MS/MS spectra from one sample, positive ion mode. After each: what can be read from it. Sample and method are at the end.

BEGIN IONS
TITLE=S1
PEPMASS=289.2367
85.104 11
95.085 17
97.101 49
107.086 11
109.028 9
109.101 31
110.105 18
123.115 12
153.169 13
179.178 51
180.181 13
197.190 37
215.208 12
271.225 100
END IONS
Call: Probably MG 13:0, C16H32O4, as [M+H]+. Observed at 365 s.
Peak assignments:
  m/z 95.085 C7H11+
  m/z 97.101 C7H13+
  m/z 107.086 C8H11+
  m/z 109.101 C8H13+
  m/z 179.178 C13H23+
  m/z 197.190 C13H25O+ (loss of C3H8O3)
  m/z 271.225 C16H31O3+ (loss of H2O)

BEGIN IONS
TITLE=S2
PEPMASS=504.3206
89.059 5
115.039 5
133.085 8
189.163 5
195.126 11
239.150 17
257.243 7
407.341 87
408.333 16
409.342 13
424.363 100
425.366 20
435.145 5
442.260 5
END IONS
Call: Tentative composition C22H50NO9S+. Observed at 365 s.

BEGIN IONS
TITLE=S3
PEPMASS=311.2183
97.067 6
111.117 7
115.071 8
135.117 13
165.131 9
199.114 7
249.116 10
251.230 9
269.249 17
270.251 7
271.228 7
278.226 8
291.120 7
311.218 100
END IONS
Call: Low-mass fragments fit 111.117 C8H15+. No formula scored well. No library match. Observed at 365 s.

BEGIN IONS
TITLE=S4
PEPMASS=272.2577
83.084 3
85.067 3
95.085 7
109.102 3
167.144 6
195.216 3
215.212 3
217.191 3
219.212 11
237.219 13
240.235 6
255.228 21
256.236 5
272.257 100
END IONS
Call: Composition C16H34NO2+; not identified further. Observed at 366 s.

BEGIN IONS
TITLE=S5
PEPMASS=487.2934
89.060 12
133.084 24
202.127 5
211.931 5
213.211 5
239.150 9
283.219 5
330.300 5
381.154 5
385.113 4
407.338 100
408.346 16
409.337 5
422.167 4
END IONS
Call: Tentative composition C30H44ClO3+. A better scan would help confirm this. Some main peaks are unassigned, so the spectrum may be mixed. Observed at 366 s.

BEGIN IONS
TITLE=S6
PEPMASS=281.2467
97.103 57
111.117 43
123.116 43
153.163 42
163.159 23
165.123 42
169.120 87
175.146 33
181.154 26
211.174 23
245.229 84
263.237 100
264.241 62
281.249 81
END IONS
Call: Composition C18H33O2+; not identified further. Observed at 366 s.

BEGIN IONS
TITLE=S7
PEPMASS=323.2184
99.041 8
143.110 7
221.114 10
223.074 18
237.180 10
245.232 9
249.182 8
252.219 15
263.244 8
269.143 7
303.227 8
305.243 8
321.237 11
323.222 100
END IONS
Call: Tentative composition C19H31O4+. A better scan would help confirm this. Observed at 368 s.

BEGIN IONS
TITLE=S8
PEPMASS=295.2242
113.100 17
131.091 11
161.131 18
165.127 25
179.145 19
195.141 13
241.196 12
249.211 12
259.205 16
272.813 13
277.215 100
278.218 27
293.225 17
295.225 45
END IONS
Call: Tentative composition C18H31O3+. Observed at 368 s.
Peak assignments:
  m/z 161.131 C12H17+
  m/z 165.127 C11H17O+
  m/z 241.196 C18H25+ (loss of 3 H2O)
  m/z 259.205 C18H27O+ (loss of 2 H2O)
  m/z 277.215 C18H29O2+ (loss of H2O)
  m/z 295.225 C18H31O3+ precursor

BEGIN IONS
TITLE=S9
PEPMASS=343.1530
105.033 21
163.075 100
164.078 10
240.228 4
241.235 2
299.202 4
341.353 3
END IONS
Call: Likely Di(propylene glycol) dibenzoate, CC(COCC(C)OC(=O)c1ccccc1)OC(=O)c1ccccc1 or a close isomer (C20H22O5, [M+H]+). A better scan would help confirm this. Observed at 371 s.
Possible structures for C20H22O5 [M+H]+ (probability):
  Di(propylene glycol) dibenzoate, CC(COCC(C)OC(=O)c1ccccc1)OC(=O)c1ccccc1 (42%)
  3-(3-benzoyloxypropoxy)propyl benzoate, O=C(OCCCOCCCOC(=O)c1ccccc1)c1ccccc1 (5%)
  2-(2-benzoyloxypropoxy)propyl benzoate, CC(COC(=O)c1ccccc1)OCC(C)OC(=O)c1ccccc1 (4%)
  other (49%)
Peak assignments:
  m/z 105.033 C7H5O+
  m/z 163.075 C10H11O2+

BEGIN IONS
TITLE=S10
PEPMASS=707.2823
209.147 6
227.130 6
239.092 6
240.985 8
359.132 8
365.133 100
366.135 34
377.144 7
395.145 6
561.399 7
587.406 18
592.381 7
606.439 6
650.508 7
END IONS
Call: Tentative composition C40H44NaO10+. Another ion of the same compound would help confirm this. Observed at 372 s.
Peak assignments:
  m/z 239.092 C12H15O5+

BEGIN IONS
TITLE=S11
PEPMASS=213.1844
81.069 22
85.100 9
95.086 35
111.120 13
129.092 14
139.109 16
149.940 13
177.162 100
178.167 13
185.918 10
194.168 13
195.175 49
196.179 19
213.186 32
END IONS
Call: Likely delta-Tridecalactone, CCCCCCCCC1CCCC(=O)O1 or a close isomer (C13H24O2, [M+H]+). A better scan would help confirm this. Observed at 373 s.
Possible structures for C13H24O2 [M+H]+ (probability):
  delta-Tridecalactone, CCCCCCCCC1CCCC(=O)O1 (40%)
  6-heptyl-5-methyloxan-2-one, CCCCCCCC1OC(=O)CCC1C (4%)
  8-hexyloxocan-2-one, CCCCCCC1CCCCCC(=O)O1 (3%)
  other (53%)
Peak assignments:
  m/z 81.069 C6H9+
  m/z 95.086 C7H11+
  m/z 129.092 C7H13O2+ (loss of C6H12)
  m/z 177.162 C13H21+ (loss of 2 H2O)
  m/z 195.175 C13H23O+ (loss of H2O)
  m/z 213.186 C13H25O2+ precursor

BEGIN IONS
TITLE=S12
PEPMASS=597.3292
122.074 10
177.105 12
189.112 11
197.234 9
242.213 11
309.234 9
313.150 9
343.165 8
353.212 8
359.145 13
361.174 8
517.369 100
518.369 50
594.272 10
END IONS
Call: Tentative composition C26H54NaO11S+. A better scan would help confirm this. Observed at 374 s.
Possible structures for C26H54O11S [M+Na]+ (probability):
  CCCCCCCCCCCCOCCOCCOCCOCCOCCOCCOCCOS(=O)(=O)O (44%)
  other (56%)
Peak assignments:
  m/z 189.112 C9H17O4+
  m/z 313.150 C12H25O9+
  m/z 517.369 C26H54NaO8+ (loss of SO3)

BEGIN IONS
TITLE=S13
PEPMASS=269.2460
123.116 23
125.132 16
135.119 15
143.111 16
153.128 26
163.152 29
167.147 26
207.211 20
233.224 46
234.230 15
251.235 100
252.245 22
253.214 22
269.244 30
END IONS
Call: Tentative composition C17H33O2+. Observed at 374 s.
Peak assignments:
  m/z 123.116 C9H15+
  m/z 125.132 C9H17+
  m/z 153.128 C10H17O+
  m/z 207.211 C15H27+ (loss of C2H6O2)
  m/z 251.235 C17H31O+ (loss of H2O)
  m/z 269.244 C17H33O2+ precursor

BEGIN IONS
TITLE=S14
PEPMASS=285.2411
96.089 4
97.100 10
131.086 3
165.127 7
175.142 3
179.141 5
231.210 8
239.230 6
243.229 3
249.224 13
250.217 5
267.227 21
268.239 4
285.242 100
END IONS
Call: Tentative composition C17H33O3+. Observed at 376 s.

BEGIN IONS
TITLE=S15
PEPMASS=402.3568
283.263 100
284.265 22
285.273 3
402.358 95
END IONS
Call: Tentatively 2-hexadecanoyloxyethyl-bis(2-hydroxyethyl)-methylazanium, CCCCCCCCCCCCCCCC(=O)OCC[N+](C)(CCO)CCO or a related isomer (C23H48NO4, [M]+). A better scan would help confirm this. Observed at 376 s.
Possible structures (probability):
  2-hexadecanoyloxyethyl-bis(2-hydroxyethyl)-methylazanium, CCCCCCCCCCCCCCCC(=O)OCC[N+](C)(CCO)CCO as [M]+ (64%)
  2-[2-[2-(methylamino)ethoxy]ethoxy]ethyl hexadecanoate, CCCCCCCCCCCCCCCC(=O)OCCOCCOCCNC as [M+H]+ (5%)
  other (31%)
Peak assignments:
  m/z 283.263 C18H35O2+
  m/z 402.358 C23H48NO4+ precursor

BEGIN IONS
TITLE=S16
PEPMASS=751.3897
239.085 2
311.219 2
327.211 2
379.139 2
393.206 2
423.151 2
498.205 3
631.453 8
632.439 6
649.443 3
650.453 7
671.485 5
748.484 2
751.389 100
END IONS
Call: No formula scored well. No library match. Observed at 376 s.

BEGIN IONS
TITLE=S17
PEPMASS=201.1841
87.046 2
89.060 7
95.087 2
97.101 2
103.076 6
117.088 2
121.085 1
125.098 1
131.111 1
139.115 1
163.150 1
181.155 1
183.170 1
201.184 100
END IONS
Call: Tentatively Dodecanoic acid, CCCCCCCCCCCC(=O)O or a related isomer (C12H24O2, [M+H]+). Likely class: Fatty Acyls. A better scan would help confirm this. Observed at 378 s.
Possible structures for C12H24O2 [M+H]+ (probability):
  Dodecanoic acid, CCCCCCCCCCCC(=O)O (51%)
  Methyl undecanoate, CCCCCCCCCCC(=O)OC (3%)
  other (46%)
Peak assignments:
  m/z 95.087 C7H11+
  m/z 97.101 C7H13+
  m/z 103.076 C5H11O2+ (loss of C7H14)
  m/z 201.184 C12H25O2+ precursor

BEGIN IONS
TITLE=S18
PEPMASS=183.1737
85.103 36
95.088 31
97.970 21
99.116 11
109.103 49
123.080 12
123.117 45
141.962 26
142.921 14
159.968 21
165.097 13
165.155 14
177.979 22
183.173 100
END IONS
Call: Ion C12H23O+, likely [M+H]+ of C12H22O; structure open. Some main peaks are unassigned, so the spectrum may be mixed. Observed at 378 s.

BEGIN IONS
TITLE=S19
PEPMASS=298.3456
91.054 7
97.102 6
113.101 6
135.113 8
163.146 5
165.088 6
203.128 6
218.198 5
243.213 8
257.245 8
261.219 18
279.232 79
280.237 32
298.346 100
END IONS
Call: Tentative composition C20H44N+. Observed at 379 s.

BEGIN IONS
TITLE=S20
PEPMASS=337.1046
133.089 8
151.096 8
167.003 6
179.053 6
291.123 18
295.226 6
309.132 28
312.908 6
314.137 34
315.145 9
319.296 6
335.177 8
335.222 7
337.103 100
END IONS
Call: Tentative composition C18H18NaO5+. Another ion of the same compound would help confirm this. Observed at 379 s.

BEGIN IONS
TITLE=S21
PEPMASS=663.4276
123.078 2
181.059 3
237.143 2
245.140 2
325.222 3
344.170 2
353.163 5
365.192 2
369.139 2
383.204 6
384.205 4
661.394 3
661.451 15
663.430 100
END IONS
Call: Tentative composition C32H64NaO12+. Another ion of the same compound would help confirm this. Observed at 380 s.

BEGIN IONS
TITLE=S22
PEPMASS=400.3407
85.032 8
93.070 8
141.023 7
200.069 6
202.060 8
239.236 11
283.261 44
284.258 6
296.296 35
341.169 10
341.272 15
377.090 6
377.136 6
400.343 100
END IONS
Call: Composition C23H46NO4+; not identified further. Observed at 381 s.

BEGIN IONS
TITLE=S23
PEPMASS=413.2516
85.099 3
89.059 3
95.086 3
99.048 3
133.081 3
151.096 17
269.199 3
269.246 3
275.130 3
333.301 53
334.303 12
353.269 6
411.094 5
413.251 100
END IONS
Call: Low-mass fragments fit 95.086 C7H11+, 89.059 C4H9O2+. No formula scored well. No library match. Observed at 381 s.

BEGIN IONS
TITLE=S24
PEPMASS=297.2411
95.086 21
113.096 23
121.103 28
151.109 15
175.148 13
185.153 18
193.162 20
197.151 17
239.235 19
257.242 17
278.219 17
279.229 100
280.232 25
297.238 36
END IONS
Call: Composition C18H33O3+; not identified further. Observed at 382 s.

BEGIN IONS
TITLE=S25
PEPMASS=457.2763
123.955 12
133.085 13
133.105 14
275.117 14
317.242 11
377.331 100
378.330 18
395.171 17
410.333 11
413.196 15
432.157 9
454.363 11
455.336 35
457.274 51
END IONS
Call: Tentative composition C22H42NaO8+. A better scan would help confirm this. Some main peaks are unassigned, so the spectrum may be mixed. Observed at 383 s.

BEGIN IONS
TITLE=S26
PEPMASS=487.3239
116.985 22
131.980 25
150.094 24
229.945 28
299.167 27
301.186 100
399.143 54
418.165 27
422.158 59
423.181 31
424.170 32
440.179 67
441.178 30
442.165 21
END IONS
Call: No formula scored well. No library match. Observed at 383 s.

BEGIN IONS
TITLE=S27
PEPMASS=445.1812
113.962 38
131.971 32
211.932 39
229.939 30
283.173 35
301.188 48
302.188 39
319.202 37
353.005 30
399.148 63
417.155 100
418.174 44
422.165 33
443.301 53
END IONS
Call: Tentative composition C22H30NaO8+. Some main peaks are unassigned, so the spectrum may be mixed. Observed at 383 s.

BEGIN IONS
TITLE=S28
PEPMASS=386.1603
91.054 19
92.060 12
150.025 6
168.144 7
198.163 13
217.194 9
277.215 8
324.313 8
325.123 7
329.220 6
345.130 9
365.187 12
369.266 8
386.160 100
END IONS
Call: Tentative composition C22H20N5O2+. A better scan would help confirm this. Observed at 386 s.

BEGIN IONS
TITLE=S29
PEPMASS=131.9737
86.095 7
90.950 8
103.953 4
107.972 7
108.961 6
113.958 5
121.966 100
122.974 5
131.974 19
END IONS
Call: Probably not a sample metabolite as such: iron adduct ion, FeC2H6NO2+. Observed at 386 s.

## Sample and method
Organism or sample type: Homo sapiens
Acquired on: maXis
Preparation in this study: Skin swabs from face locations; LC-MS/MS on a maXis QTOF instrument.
Treatment: Colgate facial cleanser
Material: facial skin swab
Time: day 14, 88 hours after use
Study: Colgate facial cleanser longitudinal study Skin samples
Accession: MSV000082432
